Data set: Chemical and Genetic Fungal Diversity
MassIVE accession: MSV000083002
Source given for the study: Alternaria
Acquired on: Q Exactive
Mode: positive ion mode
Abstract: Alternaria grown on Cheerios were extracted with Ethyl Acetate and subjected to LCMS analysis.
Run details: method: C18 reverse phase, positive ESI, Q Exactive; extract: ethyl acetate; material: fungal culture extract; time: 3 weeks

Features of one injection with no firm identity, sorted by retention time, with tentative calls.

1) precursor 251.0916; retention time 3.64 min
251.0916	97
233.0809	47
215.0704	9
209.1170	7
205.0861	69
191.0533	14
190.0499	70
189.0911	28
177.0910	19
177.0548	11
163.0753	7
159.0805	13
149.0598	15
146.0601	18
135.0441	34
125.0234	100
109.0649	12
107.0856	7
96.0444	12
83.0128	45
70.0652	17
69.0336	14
Mass differences fit H2O to 233.0809, CH2O2 to 205.0861, C2H2O3 to 177.0910. Low-mass fragments fit 125.0234 C6H5O3+, 109.0649 C7H9O+, 107.0856 C8H11+, 96.0444 C5H6NO+, 83.0128 C4H3O2+, 70.0652 C4H8N+, 69.0336 C4H5O+. No confident formula. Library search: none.

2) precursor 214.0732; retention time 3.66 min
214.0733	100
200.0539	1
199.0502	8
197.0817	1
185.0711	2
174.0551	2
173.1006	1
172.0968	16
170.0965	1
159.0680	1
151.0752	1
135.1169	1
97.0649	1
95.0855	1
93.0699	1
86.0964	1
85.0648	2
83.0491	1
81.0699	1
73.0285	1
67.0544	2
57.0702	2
Low-mass fragments fit 97.0649 C6H9O+, 86.0964 C5H12N+, 85.0648 C5H9O+, 81.0699 C6H9+, 67.0544 C5H7+, 57.0702 C4H9+. No confident formula. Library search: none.

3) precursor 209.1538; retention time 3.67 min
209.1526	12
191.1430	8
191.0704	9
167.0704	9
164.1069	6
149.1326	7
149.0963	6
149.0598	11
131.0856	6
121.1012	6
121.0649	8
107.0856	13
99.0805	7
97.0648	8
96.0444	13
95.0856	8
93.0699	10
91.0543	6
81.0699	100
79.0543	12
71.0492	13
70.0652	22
Low-mass fragments fit 164.1069 C10H14NO+, 149.1326 C11H17+, 149.0963 C10H13O+, 121.1012 C9H13+, 121.0649 C8H9O+, 107.0856 C8H11+, 99.0805 C6H11O+, 97.0648 C6H9O+, 95.0856 C7H11+, 93.0699 C7H9+, 91.0543 C7H7+, 81.0699 C6H9+, 79.0543 C6H7+, 71.0492 C4H7O+. No confident formula. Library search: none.

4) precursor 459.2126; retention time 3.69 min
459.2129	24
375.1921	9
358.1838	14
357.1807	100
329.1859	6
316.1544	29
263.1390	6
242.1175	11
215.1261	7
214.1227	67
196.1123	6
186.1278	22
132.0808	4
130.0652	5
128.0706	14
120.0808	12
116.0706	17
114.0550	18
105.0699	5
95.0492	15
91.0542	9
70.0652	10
C24H31N2O7+; most likely C24H30N2O7 as [M+H]+. No structure assigned. Confidence 0.77.
Assigned peaks: 70.0652 C4H8N+ | 91.0542 C7H7+ | 95.0492 C6H7O+ | 105.0699 C8H9+ | 114.0550 C5H8NO2+ | 116.0706 C5H10NO2+ | 120.0808 C8H10N+ | 128.0706 C6H10NO2+ | 130.0652 C9H8N+ | 186.1278 C13H16N+ | 196.1123 C14H14N+ | 214.1227 C14H16NO+ | 242.1175 C15H16NO2+ | 263.1390 C14H19N2O3+ loss of C10H12O4 | 316.1544 C18H22NO4+ loss of C6H9NO3 | 329.1859 C19H25N2O3+ loss of C5H6O4 | 357.1807 C20H25N2O4+ loss of C4H6O3 | 375.1921 C20H27N2O5+ loss of C4H4O2 | 459.2129 C24H31N2O7+ precursor

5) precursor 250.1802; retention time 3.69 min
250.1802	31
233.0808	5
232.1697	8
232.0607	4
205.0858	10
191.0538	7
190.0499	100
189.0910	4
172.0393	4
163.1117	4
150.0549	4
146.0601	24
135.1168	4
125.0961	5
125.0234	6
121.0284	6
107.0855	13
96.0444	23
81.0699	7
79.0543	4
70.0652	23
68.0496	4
C15H24NO2+; most likely C15H23NO2 as [M+H]+. No structure assigned. Much of the strong signal is not assigned to this ion.

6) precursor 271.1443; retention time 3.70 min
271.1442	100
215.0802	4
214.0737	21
[M+H]+ of C16H18N2O2, probably Quinolactacin A, CCC(C)C1N=C(O)c2c1n(C)c1ccccc1c2=O. Confidence 0.89.
Candidates for C16H18N2O2 [M+H]+, with the chance of each: Quinolactacin A, CCC(C)C1N=C(O)c2c1n(C)c1ccccc1c2=O (0.89) | Quinolactacin E, CC(C)CC1NC(=O)c2c1n(C)c1ccccc1c2=O (0.03) | other (0.08)
Assigned peaks: 214.0737 C12H10N2O2+• | 271.1442 C16H19N2O2+ precursor

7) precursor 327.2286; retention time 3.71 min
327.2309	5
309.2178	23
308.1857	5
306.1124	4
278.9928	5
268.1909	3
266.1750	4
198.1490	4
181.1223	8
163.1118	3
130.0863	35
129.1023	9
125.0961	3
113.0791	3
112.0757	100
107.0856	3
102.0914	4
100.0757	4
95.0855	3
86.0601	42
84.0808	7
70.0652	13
Mass differences fit H2O to 309.2178. Candidate ion formulas, none certain: C17H31N2O4+ (score 0.79, explains 87%). Under C17H31N2O4+: main product ions: 309.2178 C17H29N2O3+, 266.1750 C15H24NO3+, 181.1223 C11H17O2+, 130.0863 C6H12NO2+, 129.1023 C6H13N2O+, 112.0757 C6H10NO+, 86.0601 C4H8NO+, 84.0808 C5H10N+, 70.0652 C4H8N+. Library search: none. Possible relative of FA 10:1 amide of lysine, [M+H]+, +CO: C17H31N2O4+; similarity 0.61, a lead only.

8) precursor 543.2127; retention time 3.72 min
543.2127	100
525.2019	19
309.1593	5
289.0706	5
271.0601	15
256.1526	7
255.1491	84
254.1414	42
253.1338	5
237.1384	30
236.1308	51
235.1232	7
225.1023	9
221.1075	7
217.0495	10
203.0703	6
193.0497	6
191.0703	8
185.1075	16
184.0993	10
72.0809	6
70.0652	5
Mass differences fit H2O to 525.2019. Candidate ion formulas, none certain: C31H31N2O7+ (score 0.88, explains 96%). Top candidate: [M+H]+ of C31H30N2O7. Under C31H31N2O7+: fragments: 525.2019 C31H29N2O6+, 309.1593 C19H21N2O2+, 289.0706 C15H13O6+, 271.0601 C15H11O5+, 255.1491 C16H19N2O+, 253.1338 C16H17N2O+, 237.1384 C16H17N2+, 235.1232 C16H15N2+, 225.1023 C14H13N2O+, 221.1075 C15H13N2+, 217.0495 C12H9O4+, 203.0703 C12H11O3+, 193.0497 C10H9O4+, 191.0703 C11H11O3+, 185.1075 C12H13N2+, 72.0809 C4H10N+, 70.0652 C4H8N+. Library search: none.

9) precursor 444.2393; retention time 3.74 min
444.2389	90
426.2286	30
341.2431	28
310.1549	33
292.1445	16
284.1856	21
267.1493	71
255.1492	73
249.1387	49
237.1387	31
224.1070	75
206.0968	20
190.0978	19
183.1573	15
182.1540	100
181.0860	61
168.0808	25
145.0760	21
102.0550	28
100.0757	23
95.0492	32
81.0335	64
Mass differences fit H2O to 426.2286. Low-mass fragments fit 145.0760 C9H9N2+, 102.0550 C4H8NO2+, 100.0757 C5H10NO+, 95.0492 C6H7O+, 81.0335 C5H5O+. Candidate ion formulas, none certain: C26H30N5O2+ (score 0.37, explains 86%). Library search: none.

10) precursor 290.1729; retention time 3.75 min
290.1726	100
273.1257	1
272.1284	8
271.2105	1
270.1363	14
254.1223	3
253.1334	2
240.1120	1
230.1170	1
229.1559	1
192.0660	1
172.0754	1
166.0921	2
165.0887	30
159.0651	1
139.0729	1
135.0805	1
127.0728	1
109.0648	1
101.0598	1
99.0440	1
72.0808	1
Ion formula probably C15H25NNaO3+. Confidence 0.59.
Assigned peaks: 109.0648 C7H9O+ loss of C8H16NNaO2 | 165.0887 C8H14NaO2+ loss of C7H11NO | 290.1726 C15H25NNaO3+ precursor

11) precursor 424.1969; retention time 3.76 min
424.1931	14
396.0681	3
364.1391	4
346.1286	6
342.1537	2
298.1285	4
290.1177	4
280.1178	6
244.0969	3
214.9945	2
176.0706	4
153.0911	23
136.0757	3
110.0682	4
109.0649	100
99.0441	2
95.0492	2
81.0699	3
Ion formula probably C21H30NO8+. Confidence 0.63.
Assigned peaks: 109.0649 C7H9O+ | 153.0911 C9H13O2+ | 280.1178 C14H18NO5+ loss of C7H12O3 | 298.1285 C14H20NO6+ loss of C7H10O2 | 346.1286 C18H20NO6+ loss of C3H10O2 | 364.1391 C18H22NO7+ loss of C3H8O | 424.1931 C21H30NO8+ precursor

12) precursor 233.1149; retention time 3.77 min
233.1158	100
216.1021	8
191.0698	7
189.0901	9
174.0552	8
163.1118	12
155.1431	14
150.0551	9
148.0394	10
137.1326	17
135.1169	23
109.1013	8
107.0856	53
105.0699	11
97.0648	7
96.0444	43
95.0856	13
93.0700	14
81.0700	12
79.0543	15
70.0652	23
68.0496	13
Low-mass fragments fit 163.1118 C11H15O+, 137.1326 C10H17+, 135.1169 C10H15+, 109.1013 C8H13+, 107.0856 C8H11+, 105.0699 C8H9+, 97.0648 C6H9O+, 96.0444 C5H6NO+, 95.0856 C7H11+, 93.0700 C7H9+, 81.0700 C6H9+, 79.0543 C6H7+, 70.0652 C4H8N+, 68.0496 C4H6N+. No confident formula. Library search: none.

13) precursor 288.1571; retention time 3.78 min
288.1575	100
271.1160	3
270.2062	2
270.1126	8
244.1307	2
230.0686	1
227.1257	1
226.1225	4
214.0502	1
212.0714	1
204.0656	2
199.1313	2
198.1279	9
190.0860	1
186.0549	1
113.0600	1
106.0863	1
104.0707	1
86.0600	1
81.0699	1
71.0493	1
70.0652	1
Ion formula probably C15H23NNaO3+.

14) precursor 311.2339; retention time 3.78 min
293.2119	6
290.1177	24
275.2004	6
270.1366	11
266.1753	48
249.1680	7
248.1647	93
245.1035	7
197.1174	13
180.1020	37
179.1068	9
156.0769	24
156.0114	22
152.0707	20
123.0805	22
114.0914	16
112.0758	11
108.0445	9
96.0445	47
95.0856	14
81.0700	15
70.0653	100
Mass differences fit C2H7N to 266.1753. Low-mass fragments fit 152.0707 C8H10NO2+, 123.0805 C8H11O+, 114.0914 C6H12NO+, 112.0758 C6H10NO+, 108.0445 C6H6NO+, 96.0445 C5H6NO+, 95.0856 C7H11+, 81.0700 C6H9+, 70.0653 C4H8N+. No confident formula. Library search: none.

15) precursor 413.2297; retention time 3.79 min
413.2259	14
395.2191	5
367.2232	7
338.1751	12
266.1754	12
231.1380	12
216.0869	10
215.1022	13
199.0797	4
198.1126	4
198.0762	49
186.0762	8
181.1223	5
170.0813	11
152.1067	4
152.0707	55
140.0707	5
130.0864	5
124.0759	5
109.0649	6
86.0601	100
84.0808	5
Ion formula probably C21H29N6O3+. Confidence 0.57.
Assigned peaks: 84.0808 C5H10N+ | 86.0601 C4H8NO+ | 109.0649 C7H9O+ | 124.0759 C7H10NO+ | 130.0864 C6H12NO2+ | 140.0707 C7H10NO2+ | 152.0707 C8H10NO2+ | 152.1067 C9H14NO+ | 170.0813 C8H12NO3+ | 181.1223 C11H17O2+ | 215.1022 C7H13N5O3+• | 231.1380 C15H19O2+ loss of C6H10N6O | 266.1754 C15H24NO3+ loss of C6H5N5 | 367.2232 C20H27N6O+ loss of CH2O2 | 395.2191 C21H27N6O2+ loss of H2O | 413.2259 C21H29N6O3+ precursor

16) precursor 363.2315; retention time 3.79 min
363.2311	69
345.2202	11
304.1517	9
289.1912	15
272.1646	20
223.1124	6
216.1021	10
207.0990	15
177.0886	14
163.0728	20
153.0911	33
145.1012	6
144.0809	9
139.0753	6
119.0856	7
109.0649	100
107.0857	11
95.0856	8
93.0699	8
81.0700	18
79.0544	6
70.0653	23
Mass differences fit H2O to 345.2202. Low-mass fragments fit 153.0911 C9H13O2+, 145.1012 C11H13+, 144.0809 C10H10N+, 119.0856 C9H11+, 109.0649 C7H9O+, 107.0857 C8H11+, 95.0856 C7H11+, 93.0699 C7H9+, 81.0700 C6H9+, 79.0544 C6H7+, 70.0653 C4H8N+. No confident formula. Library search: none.

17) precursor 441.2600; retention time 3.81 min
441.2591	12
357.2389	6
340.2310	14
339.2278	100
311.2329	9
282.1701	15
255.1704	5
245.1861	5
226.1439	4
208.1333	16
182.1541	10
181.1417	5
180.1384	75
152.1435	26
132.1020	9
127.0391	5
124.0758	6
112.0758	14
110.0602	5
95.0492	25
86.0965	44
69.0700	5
Candidate ion formulas, none certain: C22H37N2O7+ (score 0.64, explains 92%). Under C22H37N2O7+: fragments: 357.2389 C18H33N2O5+, 339.2278 C18H31N2O4+, 311.2329 C17H31N2O3+, 282.1701 C15H24NO4+, 255.1704 C13H23N2O3+, 245.1861 C12H25N2O3+, 226.1439 C12H20NO3+, 208.1333 C12H18NO2+, 182.1541 C11H20NO+, 180.1384 C11H18NO+, 152.1435 C10H18N+, 132.1020 C6H14NO2+, 127.0391 C6H7O3+, 124.0758 C7H10NO+, 112.0758 C6H10NO+, 110.0602 C6H8NO+, 95.0492 C6H7O+, 86.0965 C5H12N+, 69.0700 C5H9+. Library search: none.

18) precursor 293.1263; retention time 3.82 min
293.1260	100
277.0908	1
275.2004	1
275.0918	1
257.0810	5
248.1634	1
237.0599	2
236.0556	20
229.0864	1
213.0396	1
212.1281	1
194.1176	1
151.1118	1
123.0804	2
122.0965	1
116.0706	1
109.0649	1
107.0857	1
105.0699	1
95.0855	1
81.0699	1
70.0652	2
Tentatively Quinolactacin A, CCC(C)C1N=C(O)c2c1n(C)c1ccccc1c2=O (C16H18N2O2, [M+Na]+). Confidence 0.56.
Candidates for C16H18N2O2 [M+Na]+, with the chance of each: Quinolactacin A, CCC(C)C1N=C(O)c2c1n(C)c1ccccc1c2=O (0.56) | Quinolactacin E, CC(C)CC1NC(=O)c2c1n(C)c1ccccc1c2=O (0.09) | other (0.35)
Assigned peaks: 70.0652 C4H8N+ | 95.0855 C7H11+ loss of C9H7N2NaO2 | 109.0649 C7H9O+ loss of C9H9N2NaO | 116.0706 C5H10NO2+ loss of C11H8NNa | 122.0965 C8H12N+ loss of C8H6NNaO2 | 123.0804 C8H11O+ loss of C8H7N2NaO | 194.1176 C11H16NO2+ loss of C5H2NNa | 236.0556 C12H9N2NaO2+• | 293.1260 C16H18N2NaO2+ precursor

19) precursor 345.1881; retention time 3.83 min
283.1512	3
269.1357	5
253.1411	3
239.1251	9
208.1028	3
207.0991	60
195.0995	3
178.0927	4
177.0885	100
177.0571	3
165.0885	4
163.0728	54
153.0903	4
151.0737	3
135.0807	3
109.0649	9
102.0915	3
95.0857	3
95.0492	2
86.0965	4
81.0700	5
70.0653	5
Ion formula probably C15H30NaO7+. Another ion of the same compound would help confirm this. Confidence 0.73.
Assigned peaks: 81.0700 C6H9+ | 109.0649 C7H9O+ | 153.0903 C9H13O2+ loss of C6H17NaO5 | 239.1251 C11H20NaO4+ loss of C4H10O3 | 269.1357 C12H22NaO5+ loss of C3H8O2

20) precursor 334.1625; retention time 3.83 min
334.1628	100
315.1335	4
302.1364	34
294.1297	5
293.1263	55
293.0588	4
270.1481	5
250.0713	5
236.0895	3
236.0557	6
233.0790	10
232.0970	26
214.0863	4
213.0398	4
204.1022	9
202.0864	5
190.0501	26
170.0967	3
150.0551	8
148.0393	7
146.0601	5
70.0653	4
Ion formula probably C16H25NNaO5+. Another ion of the same compound would help confirm this. Confidence 0.84.
Assigned peaks: 70.0653 C4H8N+ | 146.0601 C9H8NO+ loss of C7H17NaO4 | 148.0393 C8H6NO2+ loss of C8H19NaO3 | 150.0551 C8H8NO2+ loss of C8H17NaO3 | 170.0967 C12H12N+ loss of C4H13NaO5 | 204.1022 C12H14NO2+ loss of C4H11NaO3 | 214.0863 C13H12NO2+ loss of C3H13NaO3 | 232.0970 C13H14NO3+ loss of C3H11NaO2 | 233.0790 C11H14NaO4+ loss of C5H11NO | 236.0895 C10H15NNaO4+ loss of C6H10O | 302.1364 C15H21NNaO4+ loss of CH4O | 334.1628 C16H25NNaO5+ precursor

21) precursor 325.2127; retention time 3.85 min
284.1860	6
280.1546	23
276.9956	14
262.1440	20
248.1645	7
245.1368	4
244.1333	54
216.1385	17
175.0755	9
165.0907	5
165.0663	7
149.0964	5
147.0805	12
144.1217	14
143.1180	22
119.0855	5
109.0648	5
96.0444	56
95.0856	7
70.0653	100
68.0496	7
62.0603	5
Ion formula probably C17H29N2O4+. Another ion of the same compound would help confirm this. Confidence 0.86.
Assigned peaks: 62.0603 C2H8NO+ | 68.0496 C4H6N+ | 70.0653 C4H8N+ | 95.0856 C7H11+ | 96.0444 C5H6NO+ | 109.0648 C7H9O+ | 119.0855 C9H11+ | 143.1180 C7H15N2O+ loss of C10H14O3 | 147.0805 C10H11O+ loss of C7H18N2O3 | 149.0964 C10H13O+ loss of C7H16N2O3 | 165.0663 C8H9N2O2+ loss of C9H20O2 | 165.0907 C10H13O2+ loss of C7H16N2O2 | 175.0755 C11H11O2+ loss of C6H18N2O2 | 216.1385 C14H18NO+ loss of C3H11NO3 | 244.1333 C15H18NO2+ loss of C2H11NO2 | 248.1645 C15H22NO2+ loss of C2H7NO2 | 262.1440 C15H20NO3+ loss of C2H9NO | 280.1546 C15H22NO4+ loss of C2H7N | 284.1860 C15H26NO4+ loss of C2H3N

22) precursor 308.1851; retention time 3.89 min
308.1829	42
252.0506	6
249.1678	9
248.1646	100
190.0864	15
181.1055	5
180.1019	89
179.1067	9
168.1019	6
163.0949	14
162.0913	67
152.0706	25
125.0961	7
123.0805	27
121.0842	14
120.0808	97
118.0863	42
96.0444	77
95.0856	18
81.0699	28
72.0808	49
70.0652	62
Ion formula probably C17H26NO4+. Confidence 0.82.
Assigned peaks: 70.0652 C4H8N+ | 72.0808 C4H10N+ | 81.0699 C6H9+ | 95.0856 C7H11+ | 96.0444 C5H6NO+ | 118.0863 C5H12NO2+ loss of C12H14O2 | 120.0808 C8H10N+ loss of C9H16O4 | 123.0805 C8H11O+ loss of C9H15NO3 | 125.0961 C8H13O+ loss of C9H13NO3 | 152.0706 C8H10NO2+ loss of C9H16O2 | 162.0913 C10H12NO+ loss of C7H14O3 | 168.1019 C9H14NO2+ loss of C8H12O2 | 179.1067 C11H15O2+ loss of C6H11NO2 | 180.1019 C10H14NO2+ loss of C7H12O2 | 190.0864 C11H12NO2+ loss of C6H14O2 | 248.1646 C15H22NO2+ loss of C2H4O2 | 308.1829 C17H26NO4+ precursor
